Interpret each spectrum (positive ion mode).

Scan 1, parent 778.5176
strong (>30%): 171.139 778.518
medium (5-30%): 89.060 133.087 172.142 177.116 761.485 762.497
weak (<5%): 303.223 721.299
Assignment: Best ion formula, uncertain: C36H76NO16+. Another ion of the same compound would help confirm this. It comes off at 303 s.

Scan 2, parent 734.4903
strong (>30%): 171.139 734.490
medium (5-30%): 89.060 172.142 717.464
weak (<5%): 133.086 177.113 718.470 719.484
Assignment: Best ion formula, uncertain: C34H72NO15+. Another ion of the same compound would help confirm this. It comes off at 302 s.

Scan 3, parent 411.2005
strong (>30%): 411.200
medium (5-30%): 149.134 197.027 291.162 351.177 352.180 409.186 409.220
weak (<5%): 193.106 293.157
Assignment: Best ion formula, uncertain: C19H32NaO8+. A better scan would help confirm this. It comes off at 307 s.

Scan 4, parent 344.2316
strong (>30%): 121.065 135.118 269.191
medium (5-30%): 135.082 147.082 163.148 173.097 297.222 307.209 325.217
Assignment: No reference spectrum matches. Formula: undetermined. By mass alone: 163.148 C12H19+, 121.065 C8H9O+. It comes off at 299 s.

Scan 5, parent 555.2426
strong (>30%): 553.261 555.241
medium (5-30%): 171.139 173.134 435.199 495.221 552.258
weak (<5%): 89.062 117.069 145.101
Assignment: Best ion formula, uncertain: C25H40NaO12+. A better scan would help confirm this. It comes off at 304 s.

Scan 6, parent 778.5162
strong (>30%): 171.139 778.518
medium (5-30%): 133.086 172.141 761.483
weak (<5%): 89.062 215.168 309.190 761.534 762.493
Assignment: The ion is C36H76NO16+. Another ion of the same compound would help confirm this. It comes off at 302 s.

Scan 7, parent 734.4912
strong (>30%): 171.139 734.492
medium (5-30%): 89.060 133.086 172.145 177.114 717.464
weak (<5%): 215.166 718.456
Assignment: The ion is C34H72NO15+. It comes off at 303 s.

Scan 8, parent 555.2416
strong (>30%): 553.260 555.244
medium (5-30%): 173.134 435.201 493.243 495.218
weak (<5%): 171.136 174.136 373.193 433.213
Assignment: Best ion formula, uncertain: C25H40NaO12+. Another ion of the same compound would help confirm this. It comes off at 306 s.

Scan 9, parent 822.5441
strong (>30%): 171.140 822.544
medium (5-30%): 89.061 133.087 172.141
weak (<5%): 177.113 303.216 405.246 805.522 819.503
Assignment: Best ion formula, uncertain: C38H80NO17+. Another ion of the same compound would help confirm this. Some main peaks are unassigned, so the spectrum may be mixed. It comes off at 304 s.

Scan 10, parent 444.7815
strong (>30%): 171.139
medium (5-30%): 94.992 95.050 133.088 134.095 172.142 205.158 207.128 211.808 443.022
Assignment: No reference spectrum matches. Formula: undetermined. By mass alone: 171.139 C10H19O2+. It comes off at 305 s.

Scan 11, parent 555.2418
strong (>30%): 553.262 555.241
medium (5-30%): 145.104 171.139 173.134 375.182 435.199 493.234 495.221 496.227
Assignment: Best ion formula, uncertain: C25H40NaO12+. Another ion of the same compound would help confirm this. It comes off at 305 s.

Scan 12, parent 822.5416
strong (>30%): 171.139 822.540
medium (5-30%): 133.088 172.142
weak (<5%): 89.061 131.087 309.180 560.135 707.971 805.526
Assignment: Best ion formula, uncertain: C38H80NO17+. Another ion of the same compound would help confirm this. It comes off at 303 s.

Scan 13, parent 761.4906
strong (>30%): 171.138 [C10H19O2+]
medium (5-30%): 89.061 133.087 172.145 177.110 695.416 [C34H63O14+ (C2H10O2 lost)] 761.485 [C36H73O16+ precursor]
weak (<5%): 221.141 279.172 497.331 [C24H49O10+]
Assignment: Best ion formula, uncertain: C36H73O16+. A better scan would help confirm this. It comes off at 302 s.
Ranked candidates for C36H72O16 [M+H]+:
  CCCCC(CC)C(=O)OCCOCCOCCOCCOCCOCCOCCOCCOCCOCCOCCOCCOCCOCCO: 11%
  CCCCCCCC(=O)OCCOCCOCCOCCOCCOCCOCCOCCOCCOCCOCCOCCOCCOCCO: 5%
  other: 84%

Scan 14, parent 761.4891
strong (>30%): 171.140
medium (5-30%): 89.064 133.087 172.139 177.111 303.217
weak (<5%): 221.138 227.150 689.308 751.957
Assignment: Best ion formula, uncertain: C36H73O16+. It comes off at 304 s.

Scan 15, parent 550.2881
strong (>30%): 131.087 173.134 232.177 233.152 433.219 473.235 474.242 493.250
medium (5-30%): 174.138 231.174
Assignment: Best ion formula, uncertain: C25H44NO12+. A better scan would help confirm this. It comes off at 306 s.

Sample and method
Organism or sample type: Homo sapiens
MS platform: maXis
Study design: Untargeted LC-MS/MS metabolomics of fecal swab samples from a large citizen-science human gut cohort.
Clinical group: unhealthy (not otherwise specified)
Material: feces
Extract: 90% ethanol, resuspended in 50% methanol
Study: AmericanGut3K dataset
